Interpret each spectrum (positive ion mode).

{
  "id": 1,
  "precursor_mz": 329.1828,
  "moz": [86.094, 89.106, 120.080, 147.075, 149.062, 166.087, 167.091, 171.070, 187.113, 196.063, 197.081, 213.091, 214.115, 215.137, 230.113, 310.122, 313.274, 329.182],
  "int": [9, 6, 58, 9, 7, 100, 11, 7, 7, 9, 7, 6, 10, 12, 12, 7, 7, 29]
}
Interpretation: Tentative formulas, best first: C14H25N4O5+ (51% of fragment height). Small ions: 120.080 C8H10N+. Commonly read as 120.080 (phenylalanine immonium), though other structures fit. Elutes at 60 s.

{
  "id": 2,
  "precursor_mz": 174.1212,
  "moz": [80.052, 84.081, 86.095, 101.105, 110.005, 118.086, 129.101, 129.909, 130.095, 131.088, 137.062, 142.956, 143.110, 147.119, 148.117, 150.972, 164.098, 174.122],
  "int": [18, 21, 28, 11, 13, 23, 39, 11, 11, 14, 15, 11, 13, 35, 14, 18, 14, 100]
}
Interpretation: Small ions: 118.086 C5H12NO2+. Elutes at 63 s.

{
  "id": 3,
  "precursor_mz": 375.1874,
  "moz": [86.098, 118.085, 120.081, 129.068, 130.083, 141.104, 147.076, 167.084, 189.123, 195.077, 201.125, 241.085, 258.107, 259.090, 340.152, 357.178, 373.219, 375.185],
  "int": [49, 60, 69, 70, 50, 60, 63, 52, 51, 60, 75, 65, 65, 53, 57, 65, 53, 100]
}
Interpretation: Tentative composition C15H27N4O7+. Elutes at 64 s.

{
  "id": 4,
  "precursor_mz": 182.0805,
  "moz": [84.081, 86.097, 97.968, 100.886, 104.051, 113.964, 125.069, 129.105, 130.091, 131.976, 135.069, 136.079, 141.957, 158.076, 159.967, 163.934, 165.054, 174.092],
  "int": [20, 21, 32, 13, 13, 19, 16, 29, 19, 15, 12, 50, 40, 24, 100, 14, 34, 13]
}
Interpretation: Tentative composition C9H12NO3+. Much of the strong signal is not assigned to this ion. Elutes at 64 s.

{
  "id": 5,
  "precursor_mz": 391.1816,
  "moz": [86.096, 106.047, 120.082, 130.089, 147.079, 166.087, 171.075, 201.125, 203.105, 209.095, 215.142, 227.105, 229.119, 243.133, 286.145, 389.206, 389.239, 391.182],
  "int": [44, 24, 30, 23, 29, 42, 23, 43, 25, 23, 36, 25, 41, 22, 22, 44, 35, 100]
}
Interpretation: Small ions: 86.096 C5H12N+. Commonly read as 86.096 (leucine or isoleucine immonium), though other structures fit. Elutes at 66 s.

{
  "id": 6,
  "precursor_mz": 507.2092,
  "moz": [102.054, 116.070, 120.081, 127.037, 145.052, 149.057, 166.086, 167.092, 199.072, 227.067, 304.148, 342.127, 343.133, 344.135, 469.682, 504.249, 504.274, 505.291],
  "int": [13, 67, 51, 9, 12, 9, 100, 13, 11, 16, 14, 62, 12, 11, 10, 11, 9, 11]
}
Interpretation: Likely formula C23H30N4O9 ([M+H]+, ion C23H31N4O9+). Estimated probability 0.76. Elutes at 70 s.
Peaks: 116.070 C5H10NO2+; 120.081 C8H10N+; 166.086 C9H12NO2+; 199.072 C8H11N2O4+; 227.067 C9H11N2O5+; 344.135 C15H22NO8+

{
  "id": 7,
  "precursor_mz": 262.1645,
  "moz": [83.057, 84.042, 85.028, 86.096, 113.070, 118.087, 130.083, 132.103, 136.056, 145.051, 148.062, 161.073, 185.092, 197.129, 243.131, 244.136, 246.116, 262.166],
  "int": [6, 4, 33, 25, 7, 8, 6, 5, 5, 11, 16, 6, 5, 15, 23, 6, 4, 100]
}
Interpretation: Tentative composition C12H24NO5+. Elutes at 71 s.

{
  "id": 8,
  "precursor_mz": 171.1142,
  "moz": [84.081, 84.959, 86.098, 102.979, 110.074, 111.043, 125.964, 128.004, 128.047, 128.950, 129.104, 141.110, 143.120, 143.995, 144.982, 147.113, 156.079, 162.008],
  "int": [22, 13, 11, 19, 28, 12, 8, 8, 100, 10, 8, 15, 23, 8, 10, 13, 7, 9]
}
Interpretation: Neutral losses: CO to 143.120. Small ions: 84.081 C5H10N+. Commonly read as 84.081 (lysine or pipecolate immonium), though other structures fit. Elutes at 76 s.

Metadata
Sample origin: Mus musculus
Acquired on: maXis
Preparation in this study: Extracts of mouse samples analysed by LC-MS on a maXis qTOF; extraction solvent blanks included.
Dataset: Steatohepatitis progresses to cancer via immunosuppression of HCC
Keywords: HCC, NAFLD, NASH
Repository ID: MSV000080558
